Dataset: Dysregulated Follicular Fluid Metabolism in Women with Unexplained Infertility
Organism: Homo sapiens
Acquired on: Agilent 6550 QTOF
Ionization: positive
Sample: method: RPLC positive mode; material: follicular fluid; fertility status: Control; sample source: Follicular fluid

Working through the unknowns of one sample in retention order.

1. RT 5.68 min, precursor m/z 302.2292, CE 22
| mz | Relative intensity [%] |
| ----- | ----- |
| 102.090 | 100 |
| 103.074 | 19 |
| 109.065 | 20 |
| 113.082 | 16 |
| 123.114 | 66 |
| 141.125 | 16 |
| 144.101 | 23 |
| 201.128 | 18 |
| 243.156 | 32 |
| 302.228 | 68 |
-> A weak lead: CAR 9:0, C16H31NO4, [M+H]+. A better scan would help confirm this. Estimated probability 0.51.
Fragment ions: m/z 302.228 C16H32NO4+ precursor | m/z 243.156 C13H23O4+ (C3H9N lost) | m/z 141.125 C9H17O+ (C7H15NO3 lost) | m/z 103.074 C5H11O2+ (C11H21NO2 lost) | m/z 102.090 C5H12NO+

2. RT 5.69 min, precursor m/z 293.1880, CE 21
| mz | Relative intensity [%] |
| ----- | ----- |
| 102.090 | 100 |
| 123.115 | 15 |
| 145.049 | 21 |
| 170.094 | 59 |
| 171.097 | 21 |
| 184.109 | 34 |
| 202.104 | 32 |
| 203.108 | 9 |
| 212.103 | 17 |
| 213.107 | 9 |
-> Reads as multiply charged ion. This ion alone may not settle the call. Estimated probability 0.90.

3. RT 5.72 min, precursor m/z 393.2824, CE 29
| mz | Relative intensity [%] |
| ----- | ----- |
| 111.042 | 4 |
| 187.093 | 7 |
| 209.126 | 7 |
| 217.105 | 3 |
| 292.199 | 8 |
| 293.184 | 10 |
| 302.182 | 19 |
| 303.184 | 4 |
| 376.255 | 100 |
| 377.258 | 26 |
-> C21H37N4O3+; most likely C21H33N3O3 as [M+NH4]+. No structure assigned. Estimated probability 0.89.
Possible structures for C21H33N3O3 [M+NH4]+ (probability): CC(C)(C)C(=O)Nc1cc(NC(=O)C(C)(C)C)cc(NC(=O)C(C)(C)C)c1 (54%) | N-[3,5-bis(2-methylbutanoylamino)phenyl]-2-methylbutanamide, CCC(C)C(=O)Nc1cc(NC(=O)C(C)CC)cc(NC(=O)C(C)CC)c1 (5%) | none of these (41%)
Fragment ions: m/z 376.255 C21H34N3O3+ (NH3 lost) | m/z 293.184 C16H25N2O3+ (C5H12N2 lost) | m/z 292.199 C16H26N3O2+ (C5H11NO lost) | m/z 209.126 C11H17N2O2+ (C10H20N2O lost)

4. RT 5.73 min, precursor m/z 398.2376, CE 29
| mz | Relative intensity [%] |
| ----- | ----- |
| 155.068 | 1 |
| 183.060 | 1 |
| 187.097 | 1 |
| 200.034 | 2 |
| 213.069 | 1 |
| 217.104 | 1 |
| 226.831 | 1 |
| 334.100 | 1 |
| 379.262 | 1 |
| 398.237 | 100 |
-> The ion is C21H33N3NaO3+. This ion alone may not settle the call.

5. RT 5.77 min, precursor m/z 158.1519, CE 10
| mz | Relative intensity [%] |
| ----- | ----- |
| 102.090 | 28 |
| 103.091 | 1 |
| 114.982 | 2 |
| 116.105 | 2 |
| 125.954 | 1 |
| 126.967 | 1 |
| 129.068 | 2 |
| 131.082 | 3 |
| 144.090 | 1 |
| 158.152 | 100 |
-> C9H20NO+; most likely C9H19NO as [M+H]+. No structure assigned. A better scan would help confirm this. Estimated probability 0.91.
Fragment ions: m/z 158.152 C9H20NO+ precursor | m/z 116.105 C6H14NO+ (C3H6 lost) | m/z 102.090 C5H12NO+ (C4H8 lost)

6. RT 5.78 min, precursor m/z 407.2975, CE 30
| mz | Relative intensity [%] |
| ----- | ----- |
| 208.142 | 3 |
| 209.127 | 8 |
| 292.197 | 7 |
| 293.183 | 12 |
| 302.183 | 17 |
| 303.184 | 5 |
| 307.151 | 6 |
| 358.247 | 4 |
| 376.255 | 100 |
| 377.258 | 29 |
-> Neutral losses: CH5N to 376.255. Tentative formulas, best first: C22H39N4O3+ (60% of fragment height).

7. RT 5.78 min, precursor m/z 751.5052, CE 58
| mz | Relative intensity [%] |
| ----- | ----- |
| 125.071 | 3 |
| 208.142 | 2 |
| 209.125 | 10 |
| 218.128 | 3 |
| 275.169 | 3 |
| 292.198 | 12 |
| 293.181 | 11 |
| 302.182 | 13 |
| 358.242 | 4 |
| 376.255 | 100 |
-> Tentative composition C42H67N6O6+. Class: Benzene and substituted derivatives. Estimated probability 0.81.
Fragment ions: m/z 376.255 C21H34N3O3+ | m/z 302.182 C17H24N3O2+ | m/z 293.181 C16H25N2O3+ | m/z 292.198 C16H26N3O2+ | m/z 209.125 C11H17N2O2+

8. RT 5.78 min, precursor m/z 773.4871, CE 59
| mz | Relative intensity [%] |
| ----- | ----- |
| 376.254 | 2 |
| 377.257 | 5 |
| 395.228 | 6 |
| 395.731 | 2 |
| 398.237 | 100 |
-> Tentative composition C42H66N6NaO6+. This ion alone may not settle the call. Estimated probability 0.79.
